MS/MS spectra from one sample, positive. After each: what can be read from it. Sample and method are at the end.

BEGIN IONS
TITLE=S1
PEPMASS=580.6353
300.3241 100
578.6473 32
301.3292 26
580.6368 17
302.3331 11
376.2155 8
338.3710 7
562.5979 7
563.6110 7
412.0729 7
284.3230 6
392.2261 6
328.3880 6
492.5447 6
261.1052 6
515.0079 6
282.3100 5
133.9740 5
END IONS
Tentative composition C39H82NO+. A better scan would help confirm this. RT = 11.6 min

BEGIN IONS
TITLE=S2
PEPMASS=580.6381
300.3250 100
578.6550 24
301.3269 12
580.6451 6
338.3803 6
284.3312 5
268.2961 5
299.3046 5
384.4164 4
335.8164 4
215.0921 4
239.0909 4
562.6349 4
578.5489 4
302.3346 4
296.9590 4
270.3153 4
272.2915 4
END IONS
Tentative composition C39H82NO+. A better scan would help confirm this. (p = 0.81). RT = 11.6 min.
Assigned peaks: 284.3312 = C19H42N+; 300.3250 = C19H42NO+; 338.3803 = C23H48N+; 580.6451 = C39H82NO+ precursor

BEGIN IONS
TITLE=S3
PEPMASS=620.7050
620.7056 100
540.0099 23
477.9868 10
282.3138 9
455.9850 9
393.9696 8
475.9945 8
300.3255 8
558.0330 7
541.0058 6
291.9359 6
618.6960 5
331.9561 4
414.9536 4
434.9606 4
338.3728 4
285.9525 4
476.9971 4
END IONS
Likely inorganic or metal-containing ion. A better scan would help confirm this. (p = 0.76). RT = 11.6 min

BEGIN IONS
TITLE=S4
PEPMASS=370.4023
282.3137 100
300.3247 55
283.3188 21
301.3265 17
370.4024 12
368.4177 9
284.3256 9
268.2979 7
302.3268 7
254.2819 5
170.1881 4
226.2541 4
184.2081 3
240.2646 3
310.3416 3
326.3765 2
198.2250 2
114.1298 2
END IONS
Tentative composition C24H52NO+. A better scan would help confirm this. RT = 11.3 min

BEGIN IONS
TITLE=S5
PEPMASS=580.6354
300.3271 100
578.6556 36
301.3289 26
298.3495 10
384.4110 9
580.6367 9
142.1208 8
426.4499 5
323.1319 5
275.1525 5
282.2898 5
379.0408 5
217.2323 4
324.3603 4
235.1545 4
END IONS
Tentative composition C39H82NO+. A better scan would help confirm this. (p = 0.81). RT = 11.7 min.
Assigned peaks: 300.3271 = C19H42NO+; 580.6367 = C39H82NO+ precursor

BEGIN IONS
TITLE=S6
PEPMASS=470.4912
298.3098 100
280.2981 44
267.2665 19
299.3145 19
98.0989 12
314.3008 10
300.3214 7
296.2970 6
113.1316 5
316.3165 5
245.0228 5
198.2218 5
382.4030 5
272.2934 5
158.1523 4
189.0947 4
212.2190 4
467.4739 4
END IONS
Tentative composition C30H64NO2+. Much of the strong signal is not assigned to this ion. RT = 11.1 min

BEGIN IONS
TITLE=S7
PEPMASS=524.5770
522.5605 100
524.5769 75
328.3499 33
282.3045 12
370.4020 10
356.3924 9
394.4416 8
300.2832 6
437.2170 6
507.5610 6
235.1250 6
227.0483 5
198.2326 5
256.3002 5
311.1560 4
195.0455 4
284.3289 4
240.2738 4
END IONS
Tentative composition C35H74NO+. A better scan would help confirm this. RT = 11.1 min

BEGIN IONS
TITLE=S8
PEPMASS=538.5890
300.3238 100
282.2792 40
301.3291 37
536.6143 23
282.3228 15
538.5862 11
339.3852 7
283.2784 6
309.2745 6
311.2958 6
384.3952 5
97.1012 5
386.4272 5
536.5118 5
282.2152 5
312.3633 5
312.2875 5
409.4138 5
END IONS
Ion formula C36H76NO+; adduct and structure open. A better scan would help confirm this. RT = 11.2 min

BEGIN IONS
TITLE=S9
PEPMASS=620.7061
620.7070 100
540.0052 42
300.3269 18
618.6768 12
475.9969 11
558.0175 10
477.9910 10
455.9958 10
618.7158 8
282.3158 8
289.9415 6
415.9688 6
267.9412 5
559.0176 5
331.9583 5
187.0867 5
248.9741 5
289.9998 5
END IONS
Likely inorganic or metal-containing ion. A better scan would help confirm this. (p = 0.69). RT = 11.6 min

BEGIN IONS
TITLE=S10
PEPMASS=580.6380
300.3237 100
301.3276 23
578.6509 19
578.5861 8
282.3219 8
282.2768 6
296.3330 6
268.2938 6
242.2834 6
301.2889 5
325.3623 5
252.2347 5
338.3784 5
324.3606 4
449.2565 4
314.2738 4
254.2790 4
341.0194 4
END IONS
Tentative composition C39H82NO+. A better scan would help confirm this. RT = 11.2 min

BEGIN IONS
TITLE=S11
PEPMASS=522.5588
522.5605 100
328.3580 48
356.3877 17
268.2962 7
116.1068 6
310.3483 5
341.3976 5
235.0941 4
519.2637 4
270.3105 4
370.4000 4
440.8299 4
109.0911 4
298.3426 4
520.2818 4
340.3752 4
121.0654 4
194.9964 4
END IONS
Ranked ion formulas (unconfirmed): C35H72NO+, score 0.60. The first would be C35H71NO as [M+H]+. Under C35H72NO+: assigned ions: 356.3877 C23H50NO+, 328.3580 C21H46NO+, 310.3483 C21H44N+, 116.1068 C6H14NO+. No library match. RT = 11.6 min

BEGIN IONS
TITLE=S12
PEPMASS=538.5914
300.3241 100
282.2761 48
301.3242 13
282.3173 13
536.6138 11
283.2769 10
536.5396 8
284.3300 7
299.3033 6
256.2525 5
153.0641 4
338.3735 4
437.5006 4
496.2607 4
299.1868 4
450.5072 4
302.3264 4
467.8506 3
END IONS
Ion formula C36H76NO+; adduct and structure open. A better scan would help confirm this. RT = 11.3 min

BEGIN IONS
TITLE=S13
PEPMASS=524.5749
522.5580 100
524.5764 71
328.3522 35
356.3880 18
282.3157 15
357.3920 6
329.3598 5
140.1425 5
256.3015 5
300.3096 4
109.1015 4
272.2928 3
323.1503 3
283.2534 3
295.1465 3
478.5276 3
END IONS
Tentative composition C35H74NO+. A better scan would help confirm this. RT = 11.1 min

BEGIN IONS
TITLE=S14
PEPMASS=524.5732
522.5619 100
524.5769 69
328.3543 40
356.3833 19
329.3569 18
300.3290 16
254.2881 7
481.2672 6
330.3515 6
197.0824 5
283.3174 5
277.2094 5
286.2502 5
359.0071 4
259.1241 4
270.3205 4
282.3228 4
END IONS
Tentative composition C35H74NO+. A better scan would help confirm this. RT = 11.7 min

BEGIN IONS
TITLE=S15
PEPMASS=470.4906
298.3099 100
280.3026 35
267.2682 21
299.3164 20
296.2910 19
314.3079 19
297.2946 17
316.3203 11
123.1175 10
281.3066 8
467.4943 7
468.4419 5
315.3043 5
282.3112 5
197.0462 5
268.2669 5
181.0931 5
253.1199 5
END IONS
Ion formula C30H64NO2+; adduct and structure open. A better scan would help confirm this. RT = 11.1 min

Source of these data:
Sample origin: Trachymyrmex septentrionalis fungus garden with fungus
Acquired on: maXis
Extract: dichloromethane-methanol 2:1
Material: fungus garden
Strain: JKS1884
Method: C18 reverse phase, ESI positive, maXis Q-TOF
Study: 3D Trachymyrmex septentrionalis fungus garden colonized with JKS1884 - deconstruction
